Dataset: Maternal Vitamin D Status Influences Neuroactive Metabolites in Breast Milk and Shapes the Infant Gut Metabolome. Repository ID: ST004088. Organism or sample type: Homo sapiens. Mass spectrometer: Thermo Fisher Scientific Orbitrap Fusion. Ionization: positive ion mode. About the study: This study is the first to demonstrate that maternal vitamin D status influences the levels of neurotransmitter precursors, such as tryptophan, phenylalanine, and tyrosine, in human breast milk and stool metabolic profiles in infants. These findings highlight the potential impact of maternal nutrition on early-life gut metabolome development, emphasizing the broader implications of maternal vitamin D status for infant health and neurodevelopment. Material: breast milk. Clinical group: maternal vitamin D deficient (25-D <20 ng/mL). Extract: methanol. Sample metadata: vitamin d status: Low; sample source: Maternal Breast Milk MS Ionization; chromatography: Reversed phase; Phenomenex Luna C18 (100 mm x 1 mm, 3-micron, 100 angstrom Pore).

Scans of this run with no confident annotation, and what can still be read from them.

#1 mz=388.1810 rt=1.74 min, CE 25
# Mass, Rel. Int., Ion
66.0643, 4, 
71.0856, 8, C5H11+
85.0284, 22, C4H5O2+
91.0390, 13, C3H7O3+
97.0284, 12, C5H5O2+
101.0596, 21, C5H9O2+
103.9191, 4, 
111.0440, 46, C6H7O2+
117.1296, 4, 
127.0389, 23, C6H7O3+
129.0545, 100, C6H9O3+
145.0493, 42, C6H9O4+
147.0650, 85, C6H11O4+
150.9112, 5, 
150.9348, 6, 
150.9579, 4, 
154.1202, 4, 
163.0600, 39, C6H11O5+
181.1145, 4, 
202.0777, 15, 
208.7675, 4, 
223.0629, 5, 
241.1795, 8, 
259.1904, 19, 
299.0616, 5, 
325.1135, 19, C12H21O10+ (loss of C2H9NO)
371.3155, 5, 
388.1818, 91, C14H30NO11+ (precursor)
Annotation: C14H30NO11+; most likely C14H26O11 as [M+NH4]+. No structure assigned. Likely class: Organooxygen compounds. Confidence 0.85.

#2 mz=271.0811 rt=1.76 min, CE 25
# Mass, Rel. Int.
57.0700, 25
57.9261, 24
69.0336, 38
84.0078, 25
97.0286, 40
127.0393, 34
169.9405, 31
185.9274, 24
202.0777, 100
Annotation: The ion is C12H15O7+. This ion alone may not settle the call. Some main peaks are unassigned, so the spectrum may be mixed.

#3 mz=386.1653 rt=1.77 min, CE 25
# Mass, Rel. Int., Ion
85.0285, 33, C4H5O2+
88.9701, 9, 
91.0392, 15, C3H7O3+
97.0286, 14, C5H5O2+
98.9108, 9, 
111.0439, 12, C6H7O2+
115.0388, 10, C5H7O3+
127.0389, 18, C6H7O3+
127.1117, 16, C8H15O+
129.0547, 21, C6H9O3+
143.0340, 13, C6H7O4+
143.0907, 9, 
145.0495, 53, C6H9O4+
147.0650, 11, C6H11O4+
150.9270, 11, 
150.9397, 10, 
163.0600, 42, C6H11O5+
181.7864, 9, 
184.0732, 12, C9H12O4+•
202.0777, 31, 
206.1022, 100, C8H16NO5+ (loss of C6H12O6)
207.0504, 14, C7H11O7+ (loss of C7H17NO4)
224.1129, 23, C8H18NO6+ (loss of C6H10O5)
243.9861, 9, 
283.2099, 9, 
325.1140, 23, C12H21O10+ (loss of C2H7NO)
368.1554, 13, C14H26NO10+ (loss of H2O)
386.1660, 78, C14H28NO11+ (precursor)
Annotation: C14H28NO11+; most likely C14H27NO11 as [M+H]+. No structure assigned. Likely class: Organooxygen compounds. Confidence 0.71.

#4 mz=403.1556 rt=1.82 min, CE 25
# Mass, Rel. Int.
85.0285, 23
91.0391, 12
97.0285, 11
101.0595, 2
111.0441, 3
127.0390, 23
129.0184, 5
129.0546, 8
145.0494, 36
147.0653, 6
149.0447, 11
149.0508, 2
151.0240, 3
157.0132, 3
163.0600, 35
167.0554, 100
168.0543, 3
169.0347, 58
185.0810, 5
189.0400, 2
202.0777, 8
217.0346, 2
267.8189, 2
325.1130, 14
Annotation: Low-mass fragments fit 129.0546 C6H9O3+, 129.0184 C5H5O4+, 127.0390 C6H7O3+, 97.0285 C5H5O2+, 91.0391 C3H7O3+, 85.0285 C4H5O2+.

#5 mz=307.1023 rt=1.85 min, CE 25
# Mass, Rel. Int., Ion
137.0085, 4, 
153.0034, 30, C3H5O7+ (loss of C9H14O2)
155.0191, 20, C3H7O7+ (loss of C9H12O2)
171.0139, 100, C3H7O8+ (loss of C9H12O)
172.0138, 4, 
202.0777, 2, 
221.1024, 20, C9H17O6+ (loss of C3H2O3)
223.1180, 14, C9H19O6+ (loss of C3O3)
239.1128, 47, 
240.1138, 3, 
289.2014, 23, 
Annotation: Ion formula probably C12H19O9+. This ion alone may not settle the call. Confidence 0.90. The spectrum may be mixed.

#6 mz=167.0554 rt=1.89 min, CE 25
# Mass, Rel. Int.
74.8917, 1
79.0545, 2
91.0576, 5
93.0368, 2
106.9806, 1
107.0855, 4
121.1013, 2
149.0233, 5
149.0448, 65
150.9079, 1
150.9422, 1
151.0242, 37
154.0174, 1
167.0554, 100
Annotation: Reads as siloxane background ion. Confidence 0.95.

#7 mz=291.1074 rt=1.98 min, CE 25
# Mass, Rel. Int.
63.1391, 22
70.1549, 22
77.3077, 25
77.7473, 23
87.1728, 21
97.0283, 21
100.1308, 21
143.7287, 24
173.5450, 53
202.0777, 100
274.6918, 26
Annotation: Ion formula probably C12H19O8+. A better scan would help confirm this. Some main peaks are unassigned, so the spectrum may be mixed.

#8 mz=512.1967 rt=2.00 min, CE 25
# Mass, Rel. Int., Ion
75.0441, 6, C3H7O2+
126.0549, 8, C6H8NO2+
138.0548, 34, C7H8NO2+
139.0581, 3, 
144.0656, 4, 
150.9314, 2, 
150.9376, 2, 
168.0654, 27, C8H10NO3+
186.0761, 26, C8H12NO4+
202.0777, 6, 
204.0867, 100, C8H14NO5+
205.0907, 6, 
312.0489, 3, 
366.1399, 18, C14H24NO10+ (loss of C6H10O4)
367.1427, 3, 
512.1985, 47, C20H34NO14+ (precursor)
Annotation: Tentatively globo-H, CC(=O)NC1C(O)OC(CO)C(O)C1OC1OC(CO)C(O)C(O)C1OC1OC(C)C(O)C(O)C1O or a related isomer (C20H35NO15, [M+H-H2O]+). Likely class: Organooxygen compounds. Confidence 0.52.
Chance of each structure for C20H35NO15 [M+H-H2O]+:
- globo-H, CC(=O)NC1C(O)OC(CO)C(O)C1OC1OC(CO)C(O)C(O)C1OC1OC(C)C(O)C(O)C1O (0.16)
- Glycan Le-X Trisaccharide, CC(=O)NC1C(O)OC(CO)C(OC2OC(CO)C(O)C(O)C2O)C1OC1OC(C)C(O)C(O)C1O (0.08)
- Glycan Le-A Trisaccharide, CC(=O)NC1C(O)OC(CO)C(OC2OC(C)C(O)C(O)C2O)C1OC1OC(CO)C(O)C(O)C1O (0.06)
- none of these (0.70)

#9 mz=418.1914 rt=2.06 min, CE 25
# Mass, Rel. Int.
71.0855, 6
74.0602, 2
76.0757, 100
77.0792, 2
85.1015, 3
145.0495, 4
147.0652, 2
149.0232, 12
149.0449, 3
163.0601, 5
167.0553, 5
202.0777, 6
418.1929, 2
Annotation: Formula candidates: C15H32NO12+ (score 0.89, explains 75%). Assuming C15H32NO12+: peaks explained: 167.0553 C5H11O6+, 163.0601 C6H11O5+, 149.0232 C8H5O3+, 71.0855 C5H11+.

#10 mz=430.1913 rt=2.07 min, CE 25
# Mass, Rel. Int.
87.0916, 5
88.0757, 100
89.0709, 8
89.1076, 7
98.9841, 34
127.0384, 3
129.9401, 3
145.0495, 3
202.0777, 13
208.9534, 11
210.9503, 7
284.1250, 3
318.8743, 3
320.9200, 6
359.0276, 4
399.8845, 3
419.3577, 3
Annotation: Low-mass fragments fit 89.1076 C4H13N2+, 89.0709 C3H9N2O+, 88.0757 C4H10NO+.

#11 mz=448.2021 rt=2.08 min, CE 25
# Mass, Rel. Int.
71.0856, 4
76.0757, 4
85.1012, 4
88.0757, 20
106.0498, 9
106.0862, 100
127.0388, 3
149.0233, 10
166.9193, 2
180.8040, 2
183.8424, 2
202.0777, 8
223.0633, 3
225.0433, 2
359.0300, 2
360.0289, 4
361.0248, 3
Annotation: Formula candidates: C16H34NO13+ (score 0.68, explains 69%). Assuming C16H34NO13+: assigned ions: 149.0233 C8H5O3+, 85.1012 C6H13+.

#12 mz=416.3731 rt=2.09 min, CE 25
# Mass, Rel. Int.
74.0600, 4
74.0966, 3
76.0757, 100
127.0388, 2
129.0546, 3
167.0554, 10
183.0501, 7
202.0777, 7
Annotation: Ion formula probably C24H50NO4+. Likely class: Fatty Acyls. A better scan would help confirm this. Confidence 0.69.

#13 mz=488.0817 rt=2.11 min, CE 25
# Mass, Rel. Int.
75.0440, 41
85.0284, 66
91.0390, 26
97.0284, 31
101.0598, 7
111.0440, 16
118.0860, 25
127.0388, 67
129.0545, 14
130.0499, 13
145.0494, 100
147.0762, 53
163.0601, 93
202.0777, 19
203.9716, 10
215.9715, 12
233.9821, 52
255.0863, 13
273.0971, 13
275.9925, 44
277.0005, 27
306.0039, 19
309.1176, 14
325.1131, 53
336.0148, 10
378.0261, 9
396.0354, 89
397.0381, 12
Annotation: Low-mass fragments fit 147.0762 C5H11N2O3+, 130.0499 C5H8NO3+, 129.0545 C6H9O3+, 127.0388 C6H7O3+, 118.0860 C5H12NO2+, 111.0440 C6H7O2+, 101.0598 C5H9O2+, 97.0284 C5H5O2+, 91.0390 C3H7O3+, 85.0284 C4H5O2+, 75.0440 C3H7O2+. Formula candidates: C14H24N3O12P2+ (score 0.19, explains 100%).

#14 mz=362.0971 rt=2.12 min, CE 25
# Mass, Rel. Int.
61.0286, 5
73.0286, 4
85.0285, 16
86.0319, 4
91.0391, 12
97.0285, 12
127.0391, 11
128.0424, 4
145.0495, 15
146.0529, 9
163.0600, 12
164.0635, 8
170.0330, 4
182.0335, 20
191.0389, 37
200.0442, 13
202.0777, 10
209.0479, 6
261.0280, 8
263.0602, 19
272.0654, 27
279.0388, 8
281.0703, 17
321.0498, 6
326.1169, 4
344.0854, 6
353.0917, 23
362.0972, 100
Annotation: Reads as multiply charged ion. This ion alone may not settle the call. Confidence 0.90.

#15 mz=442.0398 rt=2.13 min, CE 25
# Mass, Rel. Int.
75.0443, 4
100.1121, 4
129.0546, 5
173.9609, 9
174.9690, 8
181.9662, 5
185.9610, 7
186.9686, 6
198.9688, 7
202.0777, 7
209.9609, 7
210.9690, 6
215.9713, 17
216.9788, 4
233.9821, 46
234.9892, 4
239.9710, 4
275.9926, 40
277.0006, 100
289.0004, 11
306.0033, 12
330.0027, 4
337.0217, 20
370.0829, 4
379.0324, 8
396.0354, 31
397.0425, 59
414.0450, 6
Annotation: Losses from the precursor: CH2O2 to 396.0354. Formula candidates: C12H16N3O13S+ (score 0.44, explains 100%).

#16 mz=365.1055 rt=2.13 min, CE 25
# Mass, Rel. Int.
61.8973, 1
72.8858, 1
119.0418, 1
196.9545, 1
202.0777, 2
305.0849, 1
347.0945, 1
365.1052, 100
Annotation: The ion is C12H22NaO11+.

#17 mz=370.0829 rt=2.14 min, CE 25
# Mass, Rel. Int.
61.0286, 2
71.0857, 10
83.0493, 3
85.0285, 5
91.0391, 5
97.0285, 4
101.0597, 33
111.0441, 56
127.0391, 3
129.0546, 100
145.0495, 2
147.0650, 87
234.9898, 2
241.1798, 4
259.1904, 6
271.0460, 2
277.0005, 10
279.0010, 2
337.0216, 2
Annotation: Reads as magnesium adduct ion (MgC10H20NO12+). Confidence 0.51.

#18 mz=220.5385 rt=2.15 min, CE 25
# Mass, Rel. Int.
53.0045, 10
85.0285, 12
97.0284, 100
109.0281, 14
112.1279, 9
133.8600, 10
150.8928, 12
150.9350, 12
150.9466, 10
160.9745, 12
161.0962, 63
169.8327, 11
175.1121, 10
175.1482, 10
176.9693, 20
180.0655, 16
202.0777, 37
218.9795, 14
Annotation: Unknown.

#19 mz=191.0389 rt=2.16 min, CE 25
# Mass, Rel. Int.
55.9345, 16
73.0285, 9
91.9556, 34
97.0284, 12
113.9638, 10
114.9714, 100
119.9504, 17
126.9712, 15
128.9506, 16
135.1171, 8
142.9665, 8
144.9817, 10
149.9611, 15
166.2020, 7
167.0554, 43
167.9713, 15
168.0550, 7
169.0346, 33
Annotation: Reads as inorganic or metal-containing ion. Confidence 0.80.
